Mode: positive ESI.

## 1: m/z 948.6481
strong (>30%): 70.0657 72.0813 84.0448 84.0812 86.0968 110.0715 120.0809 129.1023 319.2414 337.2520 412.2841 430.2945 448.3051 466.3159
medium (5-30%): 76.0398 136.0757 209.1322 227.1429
Tentatively glycocholic acid, CC(CCC(=O)NCC(=O)O)C1CCC2C3C(O)CC4CC(O)CCC4(C)C3CC(O)C12C (C26H43NO6, [2M+NH4]+). Another ion of the same compound would help confirm this. Confidence 0.61. tR 155 s.

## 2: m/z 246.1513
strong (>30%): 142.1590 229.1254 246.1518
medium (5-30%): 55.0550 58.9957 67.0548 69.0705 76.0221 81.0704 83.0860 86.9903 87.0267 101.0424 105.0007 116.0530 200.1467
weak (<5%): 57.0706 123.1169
Likely 2-octyl-1,3-thiazolidine-4-carboxylic acid, CCCCCCCCC1NC(C(=O)O)CS1 (C12H23NO2S, [M+H]+). Class: Carboxylic acids and derivatives. Confidence 0.70. tR 156 s.
Structure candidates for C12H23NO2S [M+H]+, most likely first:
- 2-octyl-1,3-thiazolidine-4-carboxylic acid, CCCCCCCCC1NC(C(=O)O)CS1, p=0.70
- none of these, p=0.30

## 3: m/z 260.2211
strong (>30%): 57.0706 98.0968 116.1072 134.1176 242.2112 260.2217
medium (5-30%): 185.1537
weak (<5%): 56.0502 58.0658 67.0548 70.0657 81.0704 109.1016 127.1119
Assigned ions: 242.2112 C14H28NO2+, 185.1537 C11H21O2+, 134.1176 C6H16NO2+, 116.1072 C6H14NO+, 98.0968 C6H12N+, 57.0706 C4H9+. Tentatively N,N-bis(2-hydroxypropyl)octanamide, CCCCCCCC(=O)N(CC(C)O)CC(C)O (C14H29NO3, [M+H]+). Class: Fatty Acyls. Confidence 0.66. tR 157 s.
Structure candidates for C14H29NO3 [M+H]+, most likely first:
- N,N-bis(2-hydroxypropyl)octanamide, CCCCCCCC(=O)N(CC(C)O)CC(C)O, p=0.66
- none of these, p=0.34

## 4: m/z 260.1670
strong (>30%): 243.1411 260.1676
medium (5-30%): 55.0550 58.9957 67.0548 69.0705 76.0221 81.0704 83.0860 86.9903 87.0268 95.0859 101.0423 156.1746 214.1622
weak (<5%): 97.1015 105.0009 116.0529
Assigned ions: 243.1411 C13H23O2S+, 156.1746 C10H22N+. Tentatively 2-nonyl-1,3-thiazolidine-4-carboxylic acid, CCCCCCCCCC1NC(C(=O)O)CS1 (C13H25NO2S, [M+H]+). Class: Carboxylic acids and derivatives. Confidence 0.57. tR 161 s.
Structure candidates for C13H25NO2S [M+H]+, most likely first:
- 2-nonyl-1,3-thiazolidine-4-carboxylic acid, CCCCCCCCCC1NC(C(=O)O)CS1, p=0.57
- none of these, p=0.43

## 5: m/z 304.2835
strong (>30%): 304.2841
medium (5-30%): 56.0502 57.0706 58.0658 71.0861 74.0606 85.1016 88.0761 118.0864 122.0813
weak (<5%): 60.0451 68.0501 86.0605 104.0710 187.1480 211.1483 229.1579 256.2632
Likely formula C17H37NO3 ([M+H]+, ion C17H38NO3+). Class: Organonitrogen compounds. Confidence 0.83. tR 161 s.
Structure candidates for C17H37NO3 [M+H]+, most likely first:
- N,N-bis(2-hydroxyethyl)tridecan-1-amine oxide, CCCCCCCCCCCCC[N+]([O-])(CCO)CCO, p=0.49
- none of these, p=0.51

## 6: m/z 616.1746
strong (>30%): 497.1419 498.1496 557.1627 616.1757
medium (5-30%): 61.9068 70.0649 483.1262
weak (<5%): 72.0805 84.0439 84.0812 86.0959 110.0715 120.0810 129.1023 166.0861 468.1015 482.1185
Ranked ion formulas (unconfirmed): C28H30N3O13+ (93% of fragment height). Fragments with one fitting formula: 120.0810 C8H10N+, 110.0715 C5H8N3+, 86.0959 C5H12N+, 84.0812 C5H10N+, 70.0649 C4H8N+. tR 161 s.

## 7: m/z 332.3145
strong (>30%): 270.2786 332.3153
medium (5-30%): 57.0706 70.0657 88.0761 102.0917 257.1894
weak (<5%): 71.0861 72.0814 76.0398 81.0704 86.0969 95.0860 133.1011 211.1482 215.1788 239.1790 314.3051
Likely formula C19H41NO3 ([M+H]+, ion C19H42NO3+). Class: Organonitrogen compounds. Confidence 0.86. tR 163 s.
Structure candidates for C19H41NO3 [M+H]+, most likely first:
- CCCCCCCCCCCCCN(CCO)CCOCCO (in silico), p=0.20
- none of these, p=0.80

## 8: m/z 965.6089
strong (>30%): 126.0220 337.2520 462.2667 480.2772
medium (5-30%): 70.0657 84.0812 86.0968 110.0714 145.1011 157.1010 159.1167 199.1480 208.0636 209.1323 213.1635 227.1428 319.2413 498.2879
Fragments with one fitting formula: 159.1167 C12H15+, 157.1010 C12H13+, 145.1011 C11H13+, 110.0714 C5H8N3+, 86.0968 C5H12N+, 84.0812 C5H10N+, 70.0657 C4H8N+. Often a marker: 70.0657 (proline immonium); isomers are possible. tR 163 s.

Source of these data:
Sample origin: Golden Syrian hamster
Acquired on: Q Exactive Plus
Material: gut
Method: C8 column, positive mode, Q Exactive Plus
Health: infected with Leishmania donovani
Treatment: antibiotics
Project: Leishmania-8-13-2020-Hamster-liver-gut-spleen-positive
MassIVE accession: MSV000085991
